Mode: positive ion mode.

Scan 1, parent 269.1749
strong (>30%): 81.0702 [C6H9+] 95.0856 [C7H11+] 109.1014 [C8H13+] 121.1013 [C9H13+] 135.1170 [C10H15+] 149.1327 [C11H17+] 195.1382 [C12H19O2+ (loss of C3H6O2)] 219.2112
medium (5-30%): 83.0858 [C6H11+] 93.0700 [C7H9+] 97.1013 [C7H13+] 107.0857 [C8H11+] 123.1171 [C9H15+] 135.0806 [C9H11O+] 163.1485 [C12H19+] 191.1433 [C13H19O+ (loss of C2H6O3)] 237.1489 [C14H21O3+ (loss of CH4O)] 237.2213
Result: Likely formula C15H24O4 ([M+H]+, ion C15H25O4+). Estimated probability 0.84. RT = 589 s

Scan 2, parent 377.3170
strong (>30%): 345.2905 [C22H37N2O+ (loss of CH4O)] 377.3155 [precursor]
medium (5-30%): 81.0701 [C6H9+] 93.0700 [C7H9+] 95.0856 [C7H11+] 105.0700 [C8H9+] 107.0857 [C8H11+] 119.0858 [C9H11+] 121.1014 [C9H13+] 131.0858 [C10H11+] 133.1015 [C10H13+] 145.1013 [C11H13+] 239.1434 285.1487 327.1593 345.1697
weak (<5%): 149.0963 [C10H13O+] 317.2942
Result: Tentative composition C23H41N2O2+. Estimated probability 0.52. RT = 591 s

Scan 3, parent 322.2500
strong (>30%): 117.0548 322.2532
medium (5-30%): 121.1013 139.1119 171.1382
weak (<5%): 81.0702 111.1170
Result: Small ions: 171.1382 C10H19O2+, 139.1119 C9H15O+, 121.1013 C9H13+, 117.0548 C5H9O3+. RT = 586 s

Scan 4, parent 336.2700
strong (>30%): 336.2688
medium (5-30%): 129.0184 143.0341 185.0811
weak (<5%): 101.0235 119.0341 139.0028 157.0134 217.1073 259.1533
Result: Small ions: 129.0184 C5H5O4+. RT = 583 s

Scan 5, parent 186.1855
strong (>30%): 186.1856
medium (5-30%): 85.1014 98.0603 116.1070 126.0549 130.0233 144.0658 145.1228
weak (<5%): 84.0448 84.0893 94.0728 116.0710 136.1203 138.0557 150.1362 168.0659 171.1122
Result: The ion is C11H24NO+. A better scan would help confirm this. RT = 591 s

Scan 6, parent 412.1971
strong (>30%): 83.0858 [C6H11+] 87.0442 [C4H7O2+] 111.0806 [C7H11O+] 115.0755 [C6H11O2+] 143.1068 [C8H15O2+] 217.1227 [C14H17O2+]
medium (5-30%): 129.0911 [C7H13O2+] 161.0599 [C10H9O2+] 261.1489 [C16H21O3+]
weak (<5%): 81.0701 93.0700 95.0857 [C7H11+] 101.0597 105.0701 107.0858 145.1015 235.0601 363.1815
Result: Likely formula C20H26O8 ([M+NH4]+, ion C20H30NO8+). Estimated probability 0.84. RT = 590 s

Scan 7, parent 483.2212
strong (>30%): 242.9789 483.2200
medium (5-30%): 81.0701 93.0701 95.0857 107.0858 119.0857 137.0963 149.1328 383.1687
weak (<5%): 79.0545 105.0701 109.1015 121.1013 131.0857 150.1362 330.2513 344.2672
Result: The ion is C22H36NaO10+. Another ion of the same compound would help confirm this. RT = 584 s

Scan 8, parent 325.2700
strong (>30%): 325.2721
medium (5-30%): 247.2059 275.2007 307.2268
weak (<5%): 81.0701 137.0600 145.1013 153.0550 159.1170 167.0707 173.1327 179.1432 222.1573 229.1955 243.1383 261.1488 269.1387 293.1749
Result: Small ions: 81.0701 C6H9+. RT = 592 s

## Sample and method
Source given for the study: environmental samples
Mass spectrometer: Q Exactive
Setting: coral reef, Moorea
Extract: solid-phase extraction (PPL)
Material: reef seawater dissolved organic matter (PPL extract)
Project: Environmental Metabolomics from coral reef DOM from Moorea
